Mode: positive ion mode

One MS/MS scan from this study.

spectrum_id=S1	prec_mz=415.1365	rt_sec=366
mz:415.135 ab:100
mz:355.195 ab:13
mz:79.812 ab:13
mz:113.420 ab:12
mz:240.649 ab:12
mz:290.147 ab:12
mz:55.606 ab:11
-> Ion formula probably C20H24NaO8+. This scan alone may not settle the call.
